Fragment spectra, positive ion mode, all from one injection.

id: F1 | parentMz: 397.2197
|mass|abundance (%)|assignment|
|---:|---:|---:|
|84.0809|67|C5H10N+|
|86.0954|22||
|106.0499|17|C3H8NO3+|
|110.0713|100|C5H8N3+|
|127.0898|22||
|129.1012|70||
|143.1164|17||
|148.0505|22|C7H6N3O+|
|148.0739|18||
|173.0966|18|C12H13O+|
|184.0675|20||
|209.1151|18|C8H13N6O+|
|227.1137|66|C9H15N4O3+|
|228.1060|23||
|269.0628|17|C8H9N6O5+|
|282.1562|19|C12H20N5O3+|
|308.1731|24||
|311.1617|57||
|312.1631|22||
|341.1763|19||
|363.1563|17||
|380.1305|17||
//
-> Tentative composition C17H29N6O5+. Confidence 0.53. Elutes at 1.5 min.

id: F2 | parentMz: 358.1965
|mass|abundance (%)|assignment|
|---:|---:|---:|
|84.0797|71||
|86.0603|42|C4H8NO+|
|86.0963|100|C5H12N+|
|87.0985|22||
|110.0722|32|C5H8N3+|
|111.0911|15|C6H11N2+|
|112.0860|32|C5H10N3+|
|129.1010|56||
|130.0520|21|C8H6N2+•|
|132.1016|27|C6H14NO2+|
|135.0282|14|C4H7O5+|
|136.0598|14|C4H10NO4+|
|141.1013|23||
|143.1174|36|C7H15N2O+|
|147.0759|18|C5H11N2O3+|
|148.0598|16|C5H10NO4+|
|169.1055|17||
|183.1498|96|C10H19N2O+|
|189.0865|65|C7H13N2O4+|
|212.1034|13|C9H14N3O3+|
|215.1368|15||
|283.0622|16||
//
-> Tentative composition C16H28N3O6+. A better scan would help confirm this. Confidence 0.84. Elutes at 1.3 min.

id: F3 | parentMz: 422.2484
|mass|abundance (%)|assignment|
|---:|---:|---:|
|84.0812|71|C5H10N+|
|86.0979|26||
|126.0920|26|C7H12NO+|
|128.0711|20|C6H10NO2+|
|129.1030|34|C6H13N2O+|
|130.0493|17|C5H8NO3+|
|136.0754|28|C8H10NO+|
|152.0568|17||
|187.1119|14|C13H15O+|
|195.1499|73|C11H19N2O+|
|210.1129|26|C11H16NO3+|
|221.1284|15|C12H17N2O2+|
|228.1260|23|C14H16N2O+•|
|230.1427|17|C14H18N2O+•|
|241.1543|100|C12H21N2O3+|
|243.1339|14|C11H19N2O4+|
|243.1712|23|C12H23N2O3+|
|246.1348|20|C11H20NO5+|
|285.1801|20|C14H25N2O4+|
|302.2084|19|C14H28N3O4+|
|369.1992|30||
|386.2244|16||
//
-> Tentative composition C18H36N3O8+. A better scan would help confirm this. Confidence 0.77. Elutes at 1.3 min.

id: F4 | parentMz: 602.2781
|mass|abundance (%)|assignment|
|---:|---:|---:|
|129.1047|40||
|147.0766|83|C5H11N2O3+|
|155.0803|18|C5H9N5O+•|
|171.0792|61|C10H9N3+•|
|188.0987|53||
|211.0790|16||
|228.0947|15||
|229.1218|15|C15H17O2+|
|256.1672|16||
|257.1653|21|C16H21N2O+|
|260.1586|27||
|284.1604|76||
|300.1181|19|C12H18N3O6+|
|343.1226|18||
|344.1231|20|C14H20N2O8+•|
|381.1960|16||
|385.2016|23||
|428.2162|36||
|430.2350|100||
|431.2398|17||
|456.2113|56||
|591.4863|14||
//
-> C24H40N7O11+; most likely C24H39N7O11 as [M+H]+. No structure assigned. A better scan would help confirm this. Confidence 0.88. Elutes at 1.5 min.

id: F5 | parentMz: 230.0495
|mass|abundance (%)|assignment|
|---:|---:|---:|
|84.0809|22|C5H10N+|
|84.9592|13||
|85.0279|100|C4H5O2+|
|86.0984|18||
|86.9889|24||
|87.0263|12|C4H7S+|
|93.0444|11||
|98.0584|13||
|110.0703|22||
|111.0276|11||
|111.0763|11||
|115.0210|19|C5H7OS+|
|120.0801|11|C8H10N+|
|126.0541|80|C6H8NO2+|
|127.0587|14||
|129.1048|21||
|138.0573|14||
|140.0682|45||
|173.0770|13||
|184.0423|80|C8H10NO2S+ loss of CH2O2|
|202.0523|14|C8H12NO3S+ loss of CO|
|230.0479|38|C9H12NO4S+ precursor|
//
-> Composition C9H12NO4S+; not identified further. A better scan would help confirm this. Confidence 0.93. Elutes at 1.4 min.

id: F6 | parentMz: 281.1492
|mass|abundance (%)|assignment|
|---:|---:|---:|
|84.0803|20|C5H10N+|
|85.0342|11||
|107.0493|11|C7H7O+|
|110.0712|17||
|116.0678|10||
|119.0468|16||
|120.0808|15|C8H10N+|
|129.1035|9||
|136.0760|100|C8H10NO+|
|137.0774|7||
|141.1053|9||
|147.0438|16|C9H7O2+|
|165.0562|31||
|165.1153|7||
|182.0815|27|C9H12NO3+ loss of C5H9NO|
|191.0853|9||
|192.0930|8||
|215.1387|14|C10H19N2O3+ loss of C4H2O|
|216.1243|7|C10H18NO4+ loss of C4H3N|
|240.1472|8||
|251.1490|7||
|261.0876|9||
//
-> C14H21N2O4+; most likely C14H20N2O4 as [M+H]+. No structure assigned. Confidence 0.82. Elutes at 1.3 min.
Candidates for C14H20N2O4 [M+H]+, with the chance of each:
CCNCCC(=O)NC(Cc1ccc(O)cc1)C(=O)O: 7%
CC(C)(N)CC(=O)NC(Cc1ccc(O)cc1)C(=O)O: 6%
2-(4-aminopentanoylamino)-3-(4-hydroxyphenyl)propanoic acid, CC(N)CCC(=O)NC(Cc1ccc(O)cc1)C(=O)O: 5%
2-(5-aminopentanoylamino)-3-(4-hydroxyphenyl)propanoic acid, NCCCCC(=O)NC(Cc1ccc(O)cc1)C(=O)O: 5%
CCCC(N)C(=O)NC(Cc1ccc(O)cc1)C(=O)O: 3%
not listed: 74%

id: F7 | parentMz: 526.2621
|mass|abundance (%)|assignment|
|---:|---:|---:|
|83.0586|5||
|86.0972|23|C5H12N+|
|110.0708|100|C5H8N3+|
|136.0771|6||
|164.1032|5|C5H14N3O3+|
|169.0598|9||
|187.1077|16|C8H15N2O3+|
|200.0583|6||
|209.1034|21|C9H13N4O2+|
|210.1073|5||
|217.1188|8||
|227.1143|54|C9H15N4O3+|
|230.1358|12|C7H16N7O2+|
|242.1891|5|C17H24N+|
|311.1316|5|C8H19N6O7+|
|321.1445|7|C16H21N2O5+|
|341.1799|8||
|341.2170|11||
|409.2163|9||
|437.2130|12|C19H29N6O6+ loss of C3H7NO2|
|508.2517|9|C22H34N7O7+ loss of H2O|
|526.2584|15|C22H36N7O8+ precursor|
//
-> Tentatively CC(C)CC(NC(=O)CNC(=O)C(N)CCC(=O)O)C(=O)NC(Cc1cnc[nH]1)C(=O)NC(C)C(=O)O or a related isomer (C22H35N7O8, [M+H]+). Confidence 0.50. Elutes at 1.4 min.
Candidates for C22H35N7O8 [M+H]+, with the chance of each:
CC(C)CC(NC(=O)CNC(=O)C(N)CCC(=O)O)C(=O)NC(Cc1cnc[nH]1)C(=O)NC(C)C(=O)O: 13%
not listed: 87%

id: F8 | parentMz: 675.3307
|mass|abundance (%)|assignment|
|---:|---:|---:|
|84.0430|5||
|211.1635|3||
|227.1149|4|C9H15N4O3+|
|241.1357|4||
|243.1313|3||
|247.1039|4||
|268.1306|4||
|269.1239|7||
|310.1301|3||
|365.1775|3||
|371.2349|4||
|528.2838|7||
|530.2704|3||
|530.8455|3||
|543.3478|3|C25H47N6O7+|
|546.2859|5||
|547.2894|3||
|565.6795|5||
|658.3016|14|C27H44N7O12+ loss of NH3|
|659.3206|4||
|660.3121|3||
|675.3325|100|C27H47N8O12+ precursor|
//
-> C27H47N8O12+; most likely C27H46N8O12 as [M+H]+. No structure assigned. A better scan would help confirm this. Confidence 0.79. Elutes at 1.3 min.
Candidates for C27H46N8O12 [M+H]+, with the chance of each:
CC(C)CC(NC(=O)C(CCC(=O)O)NC(=O)C(N)CCCN=C(N)N)C(=O)NC(CCC(=O)O)C(=O)NC(CCC(=O)O)C(=O)O: 12%
CCC(C)C(NC(=O)C(CCC(=O)O)NC(=O)C(N)CCCNC(=N)N)C(=O)NC(CCC(=O)O)C(=O)NC(CCC(=O)O)C(=O)O (in silico): 3%
not listed: 85%

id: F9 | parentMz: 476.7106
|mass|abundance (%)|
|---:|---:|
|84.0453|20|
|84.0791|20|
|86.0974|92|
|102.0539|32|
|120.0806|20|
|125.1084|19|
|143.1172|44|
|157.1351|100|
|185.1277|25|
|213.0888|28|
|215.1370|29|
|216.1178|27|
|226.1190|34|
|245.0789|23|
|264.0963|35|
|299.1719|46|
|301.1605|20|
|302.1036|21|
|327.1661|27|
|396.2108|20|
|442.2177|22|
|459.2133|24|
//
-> Small ions: 120.0806 C8H10N+, 86.0974 C5H12N+, 84.0453 C4H6NO+. Often a marker: 120.0806 (phenylalanine immonium), 86.0974 (leucine or isoleucine immonium), 84.0453 (glutamate or glutamine fragment); isomers are possible. Elutes at 1.3 min.

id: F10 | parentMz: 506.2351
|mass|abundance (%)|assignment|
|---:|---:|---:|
|84.0441|16|C4H6NO+|
|86.0961|23|C5H12N+|
|116.0708|46|C5H10NO2+|
|127.0881|18||
|150.0936|50||
|180.0644|17||
|180.1010|25|C10H14NO2+|
|187.1087|21|C8H15N2O3+|
|192.0386|21||
|201.1239|20|C9H17N2O3+|
|209.0931|15|C10H13N2O3+|
|216.1225|96|C10H18NO4+|
|225.1228|45|C11H17N2O3+|
|246.0994|21|C13H14N2O3+•|
|263.1698|15||
|279.1342|100|C14H19N2O4+|
|307.1307|39||
|309.1491|28|C20H21O3+|
|327.1587|16|C20H23O4+|
|337.1372|15||
|345.1663|15|C15H25N2O7+|
|422.1988|23||
//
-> C21H36N3O11+; most likely C21H35N3O11 as [M+H]+. No structure assigned. Confidence 0.72. Elutes at 1.3 min.
Candidates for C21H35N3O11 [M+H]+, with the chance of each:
CC(C)C(NCC(=O)C(O)C(O)C(O)CO)C(=O)NC(CCC(=O)O)C(=O)N1CCCC1C(=O)O (in silico): 13%
not listed: 87%

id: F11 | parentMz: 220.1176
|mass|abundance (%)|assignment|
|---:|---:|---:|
|84.0415|6||
|84.0801|12|C5H10N+|
|86.0952|25||
|95.0504|6||
|103.0544|15|C8H7+|
|110.0706|14||
|112.0846|6||
|120.0807|100|C8H10N+|
|125.0742|6||
|130.0657|9|C9H8N+ loss of H10O5|
|130.0925|8||
|132.0443|10|C8H6NO+ loss of CH12O4|
|136.0754|10|C8H10NO+ loss of CH8O4|
|142.0918|6||
|156.0780|7||
|156.0999|6||
|158.0120|7||
|158.0621|5||
|158.0898|7||
|166.0882|5||
|175.0853|7||
|197.1007|10||
//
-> Tentative composition C9H18NO5+. Confidence 0.53. Elutes at 1.3 min.

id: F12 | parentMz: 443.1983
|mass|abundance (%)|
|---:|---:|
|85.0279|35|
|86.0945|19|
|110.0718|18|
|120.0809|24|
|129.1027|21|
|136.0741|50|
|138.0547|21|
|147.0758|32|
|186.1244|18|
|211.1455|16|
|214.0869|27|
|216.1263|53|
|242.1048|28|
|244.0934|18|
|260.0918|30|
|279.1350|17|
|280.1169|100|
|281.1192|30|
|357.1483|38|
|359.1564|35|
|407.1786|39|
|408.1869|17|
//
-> Mass differences fit 2 H2O to 407.1786. Small ions: 147.0758 C5H11N2O3+, 129.1027 C6H13N2O+, 120.0809 C8H10N+, 85.0279 C4H5O2+. Often a marker: 120.0809 (phenylalanine immonium); isomers are possible. Elutes at 1.5 min.

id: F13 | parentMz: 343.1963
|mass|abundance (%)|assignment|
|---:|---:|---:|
|84.0443|16|C4H6NO+|
|84.0813|25|C5H10N+|
|86.0959|62|C5H12N+|
|102.0551|13|C4H8NO2+|
|110.0726|17||
|112.0862|14|C5H10N3+|
|116.0701|75|C5H10NO2+|
|127.0883|55||
|129.1037|17||
|143.1171|16|C7H15N2O+|
|155.0833|37||
|157.1414|11||
|173.0917|12|C7H13N2O3+|
|185.1619|14||
|187.1091|100||
|188.1141|17||
|201.1228|31|C9H17N2O3+|
|225.1747|9||
|226.1214|14||
|227.1025|30|C10H15N2O4+|
|244.1266|23||
|247.0666|9||
//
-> C15H27N4O5+; most likely C15H26N4O5 as [M+H]+. No structure assigned. A better scan would help confirm this. Confidence 0.85. Elutes at 1.3 min.
Candidates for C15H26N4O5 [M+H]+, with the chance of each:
CC(NC(=O)C1CCCN1C(=O)CNC(=O)C(N)C(C)C)C(=O)O (in silico): 10%
not listed: 90%

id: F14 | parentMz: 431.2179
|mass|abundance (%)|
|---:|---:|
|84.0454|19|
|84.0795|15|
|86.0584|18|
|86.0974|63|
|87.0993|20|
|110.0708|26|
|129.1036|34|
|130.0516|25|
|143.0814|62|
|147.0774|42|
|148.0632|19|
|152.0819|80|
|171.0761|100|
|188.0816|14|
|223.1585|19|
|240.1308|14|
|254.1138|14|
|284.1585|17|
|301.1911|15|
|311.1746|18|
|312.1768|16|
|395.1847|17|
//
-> Small ions: 171.0761 C7H11N2O3+, 143.0814 C6H11N2O2+, 110.0708 C5H8N3+, 86.0974 C5H12N+, 84.0454 C4H6NO+. Often a marker: 110.0708 (histidine immonium), 86.0974 (leucine or isoleucine immonium), 84.0454 (glutamate or glutamine fragment); isomers are possible. Elutes at 1.3 min.

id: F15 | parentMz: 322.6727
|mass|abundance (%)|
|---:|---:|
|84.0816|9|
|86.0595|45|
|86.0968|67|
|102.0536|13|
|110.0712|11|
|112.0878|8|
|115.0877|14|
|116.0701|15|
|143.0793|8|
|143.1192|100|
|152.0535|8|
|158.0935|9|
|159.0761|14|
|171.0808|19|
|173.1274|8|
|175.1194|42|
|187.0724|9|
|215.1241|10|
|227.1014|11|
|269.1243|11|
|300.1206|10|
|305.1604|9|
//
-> Small ions: 116.0701 C5H10NO2+, 110.0712 C5H8N3+, 86.0968 C5H12N+, 86.0595 C4H8NO+, 84.0816 C5H10N+. Often a marker: 86.0968 (leucine or isoleucine immonium); isomers are possible. Elutes at 1.4 min.

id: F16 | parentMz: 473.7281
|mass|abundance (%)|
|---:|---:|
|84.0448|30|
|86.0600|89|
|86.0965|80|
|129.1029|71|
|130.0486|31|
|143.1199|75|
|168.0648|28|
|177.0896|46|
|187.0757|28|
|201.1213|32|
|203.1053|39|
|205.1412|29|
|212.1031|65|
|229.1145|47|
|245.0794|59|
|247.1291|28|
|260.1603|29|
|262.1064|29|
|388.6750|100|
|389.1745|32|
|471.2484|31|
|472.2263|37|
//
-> Small ions: 129.1029 C6H13N2O+, 86.0965 C5H12N+, 86.0600 C4H8NO+, 84.0448 C4H6NO+. Often a marker: 86.0965 (leucine or isoleucine immonium), 84.0448 (glutamate or glutamine fragment); isomers are possible. Elutes at 1.3 min.

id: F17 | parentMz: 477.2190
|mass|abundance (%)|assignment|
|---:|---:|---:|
|84.0453|18|C4H6NO+|
|86.0978|18||
|101.0719|17|C4H9N2O+|
|102.0525|21||
|129.1017|17|C6H13N2O+|
|159.0754|18||
|167.0826|22|C8H11N2O2+|
|168.0715|19||
|183.1119|61|C9H15N2O2+|
|185.0943|15|C11H11N3+•|
|195.0773|14|C9H11N2O3+|
|203.1043|100|C11H13N3O+•|
|212.1291|15|C11H18NO3+|
|213.0873|29|C9H13N2O4+|
|229.1192|96|C10H17N2O4+|
|230.1268|20||
|231.0978|62|C9H15N2O5+|
|249.0824|16|C7H13N4O6+|
|261.1015|14|C17H13N2O+|
|261.1480|14|C16H21O3+|
|263.1720|14|C10H23N4O4+|
|360.1381|17||
//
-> Tentative composition C19H33N4O10+. Confidence 0.58. Elutes at 1.4 min.

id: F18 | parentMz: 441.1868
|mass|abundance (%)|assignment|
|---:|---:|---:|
|119.0481|20||
|136.0755|38|C8H10NO+|
|147.0748|21||
|148.0783|26||
|150.0914|22|C9H12NO+|
|180.1037|22||
|203.1010|27||
|214.0885|20||
|229.1352|32||
|244.1261|56|C19H16+•|
|260.0912|23|C14H14NO4+|
|262.1068|43|C14H16NO4+|
|279.1271|21|C18H17NO2+•|
|280.1186|100|C14H18NO5+|
|281.1199|26||
|288.1178|20||
|354.1783|28|C17H26N2O6+•|
|357.1445|53|C19H21N2O5+ loss of CH8O4|
|359.1562|24|C16H25NO8+•|
|405.1650|53|C20H25N2O7+ loss of 2 H2O|
|406.1678|27||
|407.1966|19||
//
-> C20H29N2O9+; most likely C20H28N2O9 as [M+H]+. No structure assigned. A better scan would help confirm this. Confidence 0.88. Elutes at 1.4 min.
Candidates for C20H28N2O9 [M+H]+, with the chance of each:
O=C(CNC(Cc1ccc(O)cc1)C(=O)N1CCCC1C(=O)O)C(O)C(O)C(O)CO (in silico): 6%
O=C(O)C1CCCN1C(=O)C(Cc1ccc(O)cc1)NCC1(O)OC(CO)C(O)C1O (in silico): 5%
not listed: 89%

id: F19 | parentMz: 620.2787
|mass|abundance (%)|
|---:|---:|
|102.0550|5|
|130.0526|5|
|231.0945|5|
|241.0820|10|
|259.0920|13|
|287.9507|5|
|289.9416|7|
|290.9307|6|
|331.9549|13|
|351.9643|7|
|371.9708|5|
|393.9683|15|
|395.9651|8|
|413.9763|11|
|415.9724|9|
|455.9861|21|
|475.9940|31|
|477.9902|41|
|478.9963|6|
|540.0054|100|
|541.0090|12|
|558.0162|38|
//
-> Composition C25H42N5O13+; not identified further. A better scan would help confirm this. Much of the strong signal is not assigned to this ion. Elutes at 1.5 min.

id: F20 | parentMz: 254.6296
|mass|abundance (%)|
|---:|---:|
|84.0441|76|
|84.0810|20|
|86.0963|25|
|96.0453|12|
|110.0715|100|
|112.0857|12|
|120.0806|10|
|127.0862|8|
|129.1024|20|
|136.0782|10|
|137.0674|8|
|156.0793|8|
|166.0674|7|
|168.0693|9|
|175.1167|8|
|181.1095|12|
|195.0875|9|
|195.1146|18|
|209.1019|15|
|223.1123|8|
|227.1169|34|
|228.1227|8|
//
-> Unassigned. Elutes at 1.4 min.

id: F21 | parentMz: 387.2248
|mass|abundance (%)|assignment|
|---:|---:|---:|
|84.0444|18|C4H6NO+|
|84.0798|13||
|86.0969|29|C5H12N+|
|101.0704|7|C4H9N2O+|
|102.0554|9|C4H8NO2+|
|110.0702|5||
|128.1065|8|C7H14NO+|
|129.1026|12|C6H13N2O+|
|130.0492|6|C5H8NO3+|
|141.0652|7|C6H9N2O2+|
|147.0747|6||
|148.0617|10||
|152.1082|6||
|173.0914|8|C7H13N2O3+|
|173.1287|64|C8H17N2O2+|
|187.1072|100|C8H15N2O3+|
|188.1088|13||
|195.0763|5|C9H11N2O3+|
|197.1277|12|C10H17N2O2+|
|205.0968|6|C11H13N2O2+|
|215.1381|24|C10H19N2O3+|
|270.0941|6||
//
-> Tentative composition C17H31N4O6+. Confidence 0.67. Elutes at 1.3 min.

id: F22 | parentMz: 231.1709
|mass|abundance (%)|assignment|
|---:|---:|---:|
|81.0384|2||
|84.0421|2||
|84.0798|10||
|84.9597|3||
|85.0286|24|C4H5O2+|
|86.0962|100|C5H12N+|
|87.0994|3||
|94.0615|2||
|98.0591|3||
|100.0205|2||
|100.9346|2||
|103.0491|2||
|107.0518|3||
|110.0708|4||
|113.9613|2||
|115.0229|2||
|129.1060|2||
|144.0997|2||
|173.0787|2||
|174.0784|2||
|174.9012|3||
|231.1746|2||
//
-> C11H23N2O3+; most likely C11H22N2O3 as [M+H]+. No structure assigned. A better scan would help confirm this. Confidence 0.87. Elutes at 1.5 min.

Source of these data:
Species: Mobiluncus mulieris
Acquired on: maXis
Preparation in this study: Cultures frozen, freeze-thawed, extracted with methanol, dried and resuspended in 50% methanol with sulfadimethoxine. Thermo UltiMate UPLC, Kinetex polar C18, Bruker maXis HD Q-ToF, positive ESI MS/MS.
Material: bacterial culture
Extract: methanol
Method: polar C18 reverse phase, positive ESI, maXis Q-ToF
Time: 72 h anaerobic incubation
Strain: Mobiluncus mulieris UPII 28_I
Medium: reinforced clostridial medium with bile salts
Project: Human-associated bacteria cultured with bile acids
